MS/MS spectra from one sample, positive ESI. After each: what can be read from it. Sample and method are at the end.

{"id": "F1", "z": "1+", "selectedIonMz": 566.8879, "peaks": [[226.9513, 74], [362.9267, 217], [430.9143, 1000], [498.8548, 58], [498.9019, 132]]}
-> Reads as inorganic or metal-containing ion. Estimated probability 0.80. Elutes at 4788 s.

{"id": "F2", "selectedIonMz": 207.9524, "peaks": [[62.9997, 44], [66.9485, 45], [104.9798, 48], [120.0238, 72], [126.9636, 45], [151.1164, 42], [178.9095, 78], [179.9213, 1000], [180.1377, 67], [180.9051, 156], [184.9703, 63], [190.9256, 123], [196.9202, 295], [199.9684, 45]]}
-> Losses from the precursor: NH3 to 190.9256, C2H4 to 179.9213. Elutes at 5211 s.

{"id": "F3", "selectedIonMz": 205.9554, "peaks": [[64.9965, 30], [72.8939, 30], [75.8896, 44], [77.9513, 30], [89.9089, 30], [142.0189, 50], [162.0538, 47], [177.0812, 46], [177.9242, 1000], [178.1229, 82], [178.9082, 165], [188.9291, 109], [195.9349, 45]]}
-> Reads as inorganic or metal-containing ion. Estimated probability 0.80. Elutes at 5315 s.

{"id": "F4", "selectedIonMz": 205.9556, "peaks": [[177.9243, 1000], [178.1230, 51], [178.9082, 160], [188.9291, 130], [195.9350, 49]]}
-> Reads as inorganic or metal-containing ion. Estimated probability 0.80. Elutes at 5184 s.

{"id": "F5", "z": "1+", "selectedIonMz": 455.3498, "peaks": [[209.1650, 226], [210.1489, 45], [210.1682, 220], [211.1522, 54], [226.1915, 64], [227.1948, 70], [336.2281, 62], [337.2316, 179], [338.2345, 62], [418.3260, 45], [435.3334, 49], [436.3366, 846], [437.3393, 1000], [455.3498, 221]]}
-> Tentative composition C24H45N4O4+. The selected precursor is its M+2 isotope peak. Elutes at 4840 s.

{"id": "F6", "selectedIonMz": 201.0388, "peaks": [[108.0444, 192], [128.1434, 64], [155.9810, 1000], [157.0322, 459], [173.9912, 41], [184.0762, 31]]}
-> Losses from the precursor: C2H7N to 155.9810. Elutes at 5199 s.

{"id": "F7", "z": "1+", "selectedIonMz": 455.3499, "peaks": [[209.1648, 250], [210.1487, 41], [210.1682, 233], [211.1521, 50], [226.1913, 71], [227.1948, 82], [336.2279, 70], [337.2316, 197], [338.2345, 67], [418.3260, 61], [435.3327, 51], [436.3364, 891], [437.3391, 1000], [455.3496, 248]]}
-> Tentative composition C24H45N4O4+. The selected precursor is its M+2 isotope peak. Elutes at 4810 s.

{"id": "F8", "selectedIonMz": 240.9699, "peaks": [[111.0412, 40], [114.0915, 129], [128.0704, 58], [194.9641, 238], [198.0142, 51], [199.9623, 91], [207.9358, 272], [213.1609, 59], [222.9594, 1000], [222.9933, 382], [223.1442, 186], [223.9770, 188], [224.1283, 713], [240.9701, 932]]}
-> Reads as inorganic or metal-containing ion. This scan alone may not settle the call. Estimated probability 0.78. Elutes at 5242 s.

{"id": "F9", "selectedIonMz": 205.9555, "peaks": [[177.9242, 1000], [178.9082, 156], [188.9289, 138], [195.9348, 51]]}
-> Reads as inorganic or metal-containing ion. Estimated probability 0.80. Elutes at 5374 s.

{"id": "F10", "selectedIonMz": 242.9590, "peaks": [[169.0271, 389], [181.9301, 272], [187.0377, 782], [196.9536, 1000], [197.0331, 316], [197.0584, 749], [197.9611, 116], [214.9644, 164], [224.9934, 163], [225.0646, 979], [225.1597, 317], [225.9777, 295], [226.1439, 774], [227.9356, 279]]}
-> Reads as iron adduct ion (FeC4H10NO5Cl+). Estimated probability 0.73. Elutes at 4953 s.

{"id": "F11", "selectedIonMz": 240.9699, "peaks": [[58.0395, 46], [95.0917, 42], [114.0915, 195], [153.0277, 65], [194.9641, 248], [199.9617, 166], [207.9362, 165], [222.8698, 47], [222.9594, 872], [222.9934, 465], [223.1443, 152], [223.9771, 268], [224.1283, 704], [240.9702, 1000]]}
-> Reads as inorganic or metal-containing ion. Estimated probability 0.80. Elutes at 5106 s.

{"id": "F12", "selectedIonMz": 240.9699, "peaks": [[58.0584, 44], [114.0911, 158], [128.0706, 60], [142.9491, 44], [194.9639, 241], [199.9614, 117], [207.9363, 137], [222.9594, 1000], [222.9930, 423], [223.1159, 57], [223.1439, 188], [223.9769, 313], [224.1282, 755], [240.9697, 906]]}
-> Reads as inorganic or metal-containing ion. This scan alone may not settle the call. Estimated probability 0.78. Elutes at 5168 s.

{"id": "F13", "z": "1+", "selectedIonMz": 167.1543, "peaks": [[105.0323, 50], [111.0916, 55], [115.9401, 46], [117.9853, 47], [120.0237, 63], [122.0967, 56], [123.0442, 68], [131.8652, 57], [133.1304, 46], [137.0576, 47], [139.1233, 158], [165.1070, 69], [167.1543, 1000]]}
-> Tentative composition C10H19N2+. Elutes at 5460 s.

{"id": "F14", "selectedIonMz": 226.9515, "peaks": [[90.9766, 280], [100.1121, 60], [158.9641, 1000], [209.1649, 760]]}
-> Reads as inorganic or metal-containing ion. This scan alone may not settle the call. Estimated probability 0.77. Elutes at 4803 s.

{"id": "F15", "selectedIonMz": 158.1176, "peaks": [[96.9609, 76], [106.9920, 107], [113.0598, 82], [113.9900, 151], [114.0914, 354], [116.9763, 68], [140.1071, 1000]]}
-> Tentative composition C8H16NO2+. This spectrum alone may not be enough to confirm it. Estimated probability 0.68. Elutes at 5262 s.
Annotated peaks: m/z 113.0598 C6H9O2+ loss of C2H7N; m/z 114.0914 C6H12NO+ loss of C2H4O; m/z 140.1071 C8H14NO+ loss of H2O

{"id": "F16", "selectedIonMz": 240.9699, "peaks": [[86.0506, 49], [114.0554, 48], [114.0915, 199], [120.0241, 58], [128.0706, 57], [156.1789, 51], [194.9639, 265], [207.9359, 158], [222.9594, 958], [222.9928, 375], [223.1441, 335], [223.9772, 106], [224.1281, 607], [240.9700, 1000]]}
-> Reads as inorganic or metal-containing ion. This scan alone may not settle the call. Estimated probability 0.78. Elutes at 5401 s.

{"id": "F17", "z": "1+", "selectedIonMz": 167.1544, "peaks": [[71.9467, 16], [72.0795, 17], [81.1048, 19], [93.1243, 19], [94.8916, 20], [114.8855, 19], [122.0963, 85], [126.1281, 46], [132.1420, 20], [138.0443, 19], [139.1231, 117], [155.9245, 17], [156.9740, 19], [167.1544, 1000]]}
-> Tentative composition C10H19N2+. Estimated probability 0.76. Elutes at 5394 s.
Annotated peaks: m/z 122.0963 C8H12N+ loss of C2H7N; m/z 126.1281 C8H16N+ loss of C2H3N; m/z 139.1231 C8H15N2+ loss of C2H4; m/z 167.1544 C10H19N2+ precursor

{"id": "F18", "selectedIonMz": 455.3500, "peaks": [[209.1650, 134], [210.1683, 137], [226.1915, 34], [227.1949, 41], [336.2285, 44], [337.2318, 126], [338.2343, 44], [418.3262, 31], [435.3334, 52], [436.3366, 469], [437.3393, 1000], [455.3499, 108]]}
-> Tentative composition C24H45N4O4+. The selected precursor is its M+2 isotope peak. Elutes at 4871 s.

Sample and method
Source given for the study: environmental samples
Instrument: LTQ Orbitrap Velos Pro
Sample: setting: East Elk stream; microcosm type: abiotic; health: hydraulic fracturing unimpacted; time: day 0; material: stream water; treatment: DBNPA biocide
Dataset: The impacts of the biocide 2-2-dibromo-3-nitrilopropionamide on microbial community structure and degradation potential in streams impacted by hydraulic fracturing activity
Tags: DBNPA, small molecule, bromine, stream water, fracking, metabolite
